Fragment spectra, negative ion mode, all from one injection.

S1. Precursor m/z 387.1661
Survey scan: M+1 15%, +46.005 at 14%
major (>40%):
163.1122 [C11H15O-]
moderate (10-40%):
372.0025	357.2827	343.1478	327.0497	225.2440	207.0286
minor (<10%):
370.1607	369.4085	368.7989	341.0974	331.2970	305.2104	295.2972	267.0938	264.0436	180.8896	161.0949
Result: Best ion formula, uncertain: C18H27O9-. Elutes at 37.8 min. Energy setting: 35.
Structure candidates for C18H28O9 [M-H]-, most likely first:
12:4+3O fatty acyl hexoside, O=C(O)CC1CCC(=O)C1CC=CCCOC1OC(CO)C(O)C(O)C1O, p=43%
something else, p=57%

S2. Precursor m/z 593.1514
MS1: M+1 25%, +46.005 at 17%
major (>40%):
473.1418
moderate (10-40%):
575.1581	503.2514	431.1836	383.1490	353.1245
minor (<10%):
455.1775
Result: The ion is C27H29O15-. A better scan would help confirm this. Elutes at 37.9 min. Energy setting: 35.

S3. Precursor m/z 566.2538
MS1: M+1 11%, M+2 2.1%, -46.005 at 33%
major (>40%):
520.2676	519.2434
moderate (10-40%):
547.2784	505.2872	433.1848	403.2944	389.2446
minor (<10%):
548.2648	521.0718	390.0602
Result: Best ion formula, uncertain: C25H41O14-. The selected precursor is its M+1 isotope peak. Elutes at 38.2 min. Energy setting: 35.

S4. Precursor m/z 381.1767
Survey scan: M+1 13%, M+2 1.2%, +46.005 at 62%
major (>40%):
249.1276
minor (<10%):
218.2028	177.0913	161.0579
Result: Best ion formula, uncertain: C16H29O10-. Another ion of the same compound would help confirm this. Some main peaks are unassigned, so the spectrum may be mixed. Elutes at 40.6 min. Energy setting: 35.

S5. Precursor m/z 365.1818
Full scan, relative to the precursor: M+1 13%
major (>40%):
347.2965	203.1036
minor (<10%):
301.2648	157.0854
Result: The ion is C16H29O9-. A better scan would help confirm this. Some main peaks are unassigned, so the spectrum may be mixed. Elutes at 40.7 min. Energy setting: 35.

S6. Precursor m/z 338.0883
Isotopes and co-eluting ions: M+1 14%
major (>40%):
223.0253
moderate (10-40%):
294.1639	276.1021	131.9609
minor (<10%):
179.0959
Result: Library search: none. Tentative formulas, best first: C16H20NO3S2- (score 0.20, explains 57%). Elutes at 41.6 min. Energy setting: 35.

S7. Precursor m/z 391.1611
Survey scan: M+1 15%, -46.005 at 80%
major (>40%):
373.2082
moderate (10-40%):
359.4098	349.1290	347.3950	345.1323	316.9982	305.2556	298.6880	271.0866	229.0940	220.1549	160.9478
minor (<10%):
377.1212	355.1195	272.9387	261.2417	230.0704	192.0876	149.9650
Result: Best ion formula, uncertain: C17H27O10-. Another ion of the same compound would help confirm this. Some main peaks are unassigned, so the spectrum may be mixed. Elutes at 41.8 min. Energy setting: 35.

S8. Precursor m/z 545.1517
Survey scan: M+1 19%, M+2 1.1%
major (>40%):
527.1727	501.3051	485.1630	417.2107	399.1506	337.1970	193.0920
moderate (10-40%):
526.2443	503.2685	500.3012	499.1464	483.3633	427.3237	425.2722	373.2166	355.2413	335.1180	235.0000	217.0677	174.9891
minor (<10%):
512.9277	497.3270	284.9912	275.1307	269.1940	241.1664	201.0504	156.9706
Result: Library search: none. No confident formula. Precursor loses CH2O2 to 499.1464. Elutes at 43.1 min. Energy setting: 35.

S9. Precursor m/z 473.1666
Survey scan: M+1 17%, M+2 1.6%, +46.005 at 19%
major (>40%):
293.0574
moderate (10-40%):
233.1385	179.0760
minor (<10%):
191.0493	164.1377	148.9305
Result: Best ion formula, uncertain: C21H29O12-. A better scan would help confirm this. Some main peaks are unassigned, so the spectrum may be mixed. Elutes at 44.2 min. Energy setting: 35.

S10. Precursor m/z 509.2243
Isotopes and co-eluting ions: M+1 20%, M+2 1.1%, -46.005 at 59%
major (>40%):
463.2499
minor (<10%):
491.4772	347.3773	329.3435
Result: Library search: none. Tentative formulas, best first: C30H32F3N2S- (score 0.33, explains 48%). Elutes at 45.1 min. Energy setting: 35.

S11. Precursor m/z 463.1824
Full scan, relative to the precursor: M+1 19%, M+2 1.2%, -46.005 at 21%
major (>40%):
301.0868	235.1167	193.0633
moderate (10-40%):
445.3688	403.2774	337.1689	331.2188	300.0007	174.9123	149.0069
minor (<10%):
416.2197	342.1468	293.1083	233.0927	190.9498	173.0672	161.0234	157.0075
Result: Best ion formula, uncertain: C20H31O12-. A better scan would help confirm this. Some main peaks are unassigned, so the spectrum may be mixed. Elutes at 45.1 min. Energy setting: 35.

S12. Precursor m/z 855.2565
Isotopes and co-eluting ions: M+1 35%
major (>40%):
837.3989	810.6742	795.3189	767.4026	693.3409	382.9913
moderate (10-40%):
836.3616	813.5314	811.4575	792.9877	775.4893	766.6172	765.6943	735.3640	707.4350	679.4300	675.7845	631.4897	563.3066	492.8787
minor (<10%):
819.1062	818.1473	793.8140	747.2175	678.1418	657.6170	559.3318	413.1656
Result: Best ion formula, uncertain: C38H47O22-. A better scan would help confirm this. Some main peaks are unassigned, so the spectrum may be mixed. Elutes at 46.6 min. Energy setting: 35.

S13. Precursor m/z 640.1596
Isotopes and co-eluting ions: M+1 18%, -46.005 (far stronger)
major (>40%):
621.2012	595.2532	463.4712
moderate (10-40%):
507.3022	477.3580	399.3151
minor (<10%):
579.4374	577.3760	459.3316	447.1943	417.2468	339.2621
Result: Best ion formula, uncertain: C28H31O17-. The selected precursor is its M+1 isotope peak. Elutes at 47.3 min. Energy setting: 35.

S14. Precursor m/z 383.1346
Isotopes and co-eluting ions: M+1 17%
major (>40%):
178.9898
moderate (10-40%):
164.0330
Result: The ion is C18H23O9-. A better scan would help confirm this. Some main peaks are unassigned, so the spectrum may be mixed. Elutes at 49.5 min. Energy setting: 35.

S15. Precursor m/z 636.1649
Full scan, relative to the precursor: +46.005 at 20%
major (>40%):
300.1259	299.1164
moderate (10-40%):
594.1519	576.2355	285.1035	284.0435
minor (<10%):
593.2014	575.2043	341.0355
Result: Best ion formula, uncertain: C29H31O16-. The selected precursor is its M+1 isotope peak. Elutes at 49.5 min. Energy setting: 35.

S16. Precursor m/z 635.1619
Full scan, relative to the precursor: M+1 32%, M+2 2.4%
major (>40%):
299.0718 [C20H11O3-]
moderate (10-40%):
593.3323	575.2562	284.1052 [C17H16O4-•]
minor (<10%):
616.1739	491.3743	341.1350 [C27H17-]
Result: Best ion formula, uncertain: C29H31O16-. Elutes at 50.4 min. Energy setting: 35.
Structure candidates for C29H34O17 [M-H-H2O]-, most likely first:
Monoxerutin, CC1OC(OCC2OC(Oc3c(-c4ccc(O)c(O)c4)oc4cc(OCCO)cc(O)c4c3=O)C(O)C(O)C2O)C(O)C(O)C1O, p=11%
something else, p=89%

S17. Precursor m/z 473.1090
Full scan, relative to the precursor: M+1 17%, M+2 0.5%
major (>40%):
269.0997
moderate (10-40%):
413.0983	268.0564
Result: The ion is C23H21O11-. A better scan would help confirm this. Elutes at 51.8 min. Energy setting: 35.

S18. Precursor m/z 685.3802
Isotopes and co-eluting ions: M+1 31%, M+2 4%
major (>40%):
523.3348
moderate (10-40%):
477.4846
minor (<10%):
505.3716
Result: Best ion formula, uncertain: C35H57O13-. Elutes at 54.0 min. Energy setting: 35.

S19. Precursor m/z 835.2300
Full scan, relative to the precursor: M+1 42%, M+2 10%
major (>40%):
791.2374 [C37H43O19- loss of CO2]
Result: Best ion formula, uncertain: C38H43O21-. Elutes at 55.2 min. Energy setting: 35.

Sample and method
Listed for the study as a whole: Petroselinum crispum, blank sample
Acquired on: LTQ-FT (Thermo Fisher Scientific)
This injection: tissue: shoot; treatment: greenhouse grown, 34S labeled; cultivar: Paramount; organism: Petroselinum crispum
Title: LC-MS analysis of parsley
